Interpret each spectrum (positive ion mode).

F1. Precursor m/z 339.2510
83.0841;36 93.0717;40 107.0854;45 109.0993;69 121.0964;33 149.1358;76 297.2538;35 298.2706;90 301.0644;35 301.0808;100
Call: Tentative composition C18H36NaO4+. The call may need more than this one scan. Retention time: 389 s.

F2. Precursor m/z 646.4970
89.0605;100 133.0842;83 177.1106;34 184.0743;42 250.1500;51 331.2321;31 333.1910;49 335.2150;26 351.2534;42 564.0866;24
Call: Low-mass fragments fit 89.0605 C4H9O2+. Often a marker: 89.0605 (polyethylene glycol unit); isomers are possible. Retention time: 389 s.

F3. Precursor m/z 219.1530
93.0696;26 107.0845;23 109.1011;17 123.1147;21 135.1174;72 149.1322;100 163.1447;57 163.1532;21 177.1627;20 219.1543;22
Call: Unassigned. Retention time: 390 s.

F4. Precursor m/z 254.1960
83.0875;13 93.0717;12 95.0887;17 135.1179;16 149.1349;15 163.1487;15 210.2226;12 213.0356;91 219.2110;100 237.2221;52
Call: Low-mass fragments fit 163.1487 C12H19+. Retention time: 390 s.

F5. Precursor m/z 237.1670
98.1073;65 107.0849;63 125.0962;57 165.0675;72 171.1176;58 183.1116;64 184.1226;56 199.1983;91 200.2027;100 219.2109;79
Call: Unassigned. Retention time: 390 s.

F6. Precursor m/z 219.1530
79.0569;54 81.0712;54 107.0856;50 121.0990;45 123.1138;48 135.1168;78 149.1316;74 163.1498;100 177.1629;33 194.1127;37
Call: Not annotated. Retention time: 390 s.

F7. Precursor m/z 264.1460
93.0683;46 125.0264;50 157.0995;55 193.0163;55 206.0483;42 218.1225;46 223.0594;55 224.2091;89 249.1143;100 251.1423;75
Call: Not annotated. Retention time: 390 s.

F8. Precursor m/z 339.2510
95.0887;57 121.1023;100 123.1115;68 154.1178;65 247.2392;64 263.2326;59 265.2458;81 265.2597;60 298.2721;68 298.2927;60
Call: Tentatively 9,10-Dihydroxystearic acid, CCCCCCCCC(O)C(O)CCCCCCCC(=O)O or a related isomer (C18H36O4, [M+Na]+). Retention time: 391 s.

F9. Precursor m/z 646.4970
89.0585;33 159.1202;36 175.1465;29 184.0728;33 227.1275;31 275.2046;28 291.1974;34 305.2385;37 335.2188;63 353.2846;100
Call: No confident match or formula. Retention time: 391 s.

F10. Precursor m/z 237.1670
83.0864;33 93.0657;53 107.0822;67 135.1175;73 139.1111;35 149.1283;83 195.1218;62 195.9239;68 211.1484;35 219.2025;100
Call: Low-mass fragments fit 135.1175 C10H15+, 83.0864 C6H11+. Retention time: 391 s.

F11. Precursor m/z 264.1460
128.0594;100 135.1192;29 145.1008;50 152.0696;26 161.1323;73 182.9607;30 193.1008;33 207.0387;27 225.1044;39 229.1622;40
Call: Low-mass fragments fit 161.1323 C12H17+, 145.1008 C11H13+. Retention time: 391 s.

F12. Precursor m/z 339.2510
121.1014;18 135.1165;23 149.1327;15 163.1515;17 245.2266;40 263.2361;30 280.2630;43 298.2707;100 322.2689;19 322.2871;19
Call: Low-mass fragments fit 135.1165 C10H15+, 121.1014 C9H13+. Retention time: 391 s.

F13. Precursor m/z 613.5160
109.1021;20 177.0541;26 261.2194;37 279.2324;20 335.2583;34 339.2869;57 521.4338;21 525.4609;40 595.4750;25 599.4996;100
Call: Low-mass fragments fit 109.1021 C8H13+. Retention time: 392 s.

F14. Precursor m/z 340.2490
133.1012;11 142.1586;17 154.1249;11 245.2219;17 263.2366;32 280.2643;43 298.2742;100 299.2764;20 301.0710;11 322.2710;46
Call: Tentative composition C19H34NO4+. This scan alone may not settle the call. Retention time: 393 s.

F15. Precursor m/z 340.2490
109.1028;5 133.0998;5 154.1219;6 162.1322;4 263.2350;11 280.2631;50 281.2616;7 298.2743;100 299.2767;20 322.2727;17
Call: Tentative composition C19H34NO4+. This scan alone may not settle the call. Retention time: 393 s.

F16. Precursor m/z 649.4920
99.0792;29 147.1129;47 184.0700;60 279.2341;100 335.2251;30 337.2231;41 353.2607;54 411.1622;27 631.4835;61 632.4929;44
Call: Neutral losses: H2O to 631.4835. Low-mass fragments fit 147.1129 C6H15N2O2+. Retention time: 394 s.

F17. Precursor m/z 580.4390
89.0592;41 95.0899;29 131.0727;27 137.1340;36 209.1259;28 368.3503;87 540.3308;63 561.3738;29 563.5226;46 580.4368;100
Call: Low-mass fragments fit 89.0592 C4H9O2+. Often a marker: 89.0592 (polyethylene glycol unit); isomers are possible. Retention time: 394 s.

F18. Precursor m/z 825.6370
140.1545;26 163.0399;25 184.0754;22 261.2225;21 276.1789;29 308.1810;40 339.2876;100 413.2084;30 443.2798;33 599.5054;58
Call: Unknown. Retention time: 394 s.

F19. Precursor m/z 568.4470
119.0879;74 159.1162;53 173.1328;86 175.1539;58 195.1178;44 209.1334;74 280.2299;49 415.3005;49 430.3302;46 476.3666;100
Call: Low-mass fragments fit 173.1328 C13H17+. Retention time: 396 s.

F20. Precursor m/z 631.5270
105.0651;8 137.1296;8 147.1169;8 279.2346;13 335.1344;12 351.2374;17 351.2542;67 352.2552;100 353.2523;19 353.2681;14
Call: Low-mass fragments fit 147.1169 C11H15+. Retention time: 396 s.

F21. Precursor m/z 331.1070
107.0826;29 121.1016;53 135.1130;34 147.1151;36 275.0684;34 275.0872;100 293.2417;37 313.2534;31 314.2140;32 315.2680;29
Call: Low-mass fragments fit 135.1130 C5H15N2O2+, 121.1016 C9H13+. Retention time: 396 s.

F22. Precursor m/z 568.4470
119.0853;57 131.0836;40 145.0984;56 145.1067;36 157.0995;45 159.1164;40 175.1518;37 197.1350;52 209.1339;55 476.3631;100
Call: Low-mass fragments fit 119.0853 C9H11+. Retention time: 397 s.

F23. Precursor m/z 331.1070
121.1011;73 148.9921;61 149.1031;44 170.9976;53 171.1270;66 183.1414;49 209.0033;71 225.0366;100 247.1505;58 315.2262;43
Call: Low-mass fragments fit 121.1011 C9H13+. Retention time: 398 s.

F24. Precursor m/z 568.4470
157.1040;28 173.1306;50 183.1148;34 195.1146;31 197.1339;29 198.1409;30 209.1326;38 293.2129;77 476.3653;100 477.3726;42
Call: No confident match or formula. Retention time: 398 s.

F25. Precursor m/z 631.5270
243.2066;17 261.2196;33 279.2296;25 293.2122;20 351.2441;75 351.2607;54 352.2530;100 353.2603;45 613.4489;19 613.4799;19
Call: No annotation. Retention time: 398 s.

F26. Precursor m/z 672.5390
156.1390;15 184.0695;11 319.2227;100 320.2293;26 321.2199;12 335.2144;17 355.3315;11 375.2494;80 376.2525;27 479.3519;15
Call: Low-mass fragments fit 156.1390 C9H18NO+. Retention time: 400 s.

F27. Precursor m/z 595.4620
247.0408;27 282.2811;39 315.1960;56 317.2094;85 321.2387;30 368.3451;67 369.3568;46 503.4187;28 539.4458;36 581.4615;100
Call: Unassigned. Retention time: 400 s.

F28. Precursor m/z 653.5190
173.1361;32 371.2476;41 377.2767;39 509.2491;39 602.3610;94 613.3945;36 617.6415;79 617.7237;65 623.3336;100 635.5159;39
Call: No confident match or formula. Retention time: 402 s.

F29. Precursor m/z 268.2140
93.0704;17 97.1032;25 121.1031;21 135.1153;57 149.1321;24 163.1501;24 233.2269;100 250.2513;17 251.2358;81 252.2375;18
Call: Unknown. Retention time: 402 s.

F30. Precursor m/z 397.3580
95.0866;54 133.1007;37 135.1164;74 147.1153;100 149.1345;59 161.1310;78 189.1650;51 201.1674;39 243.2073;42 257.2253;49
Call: Low-mass fragments fit 135.1164 C10H15+, 133.1007 C10H13+. Retention time: 404 s.

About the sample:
Organism: Lecanicillium psalliotae
Acquired on: Xevo TQ MS
Study design: Pure cultures of the hyperparasitic fungus Lecanicillium psalliotae were grown on different solid substrates (oats, brown rice, white rice, coffee) to compare their metabolite profiles. Runs include blanks and a pooled QC.
This injection: strain: H35; medium: brown rice
Study: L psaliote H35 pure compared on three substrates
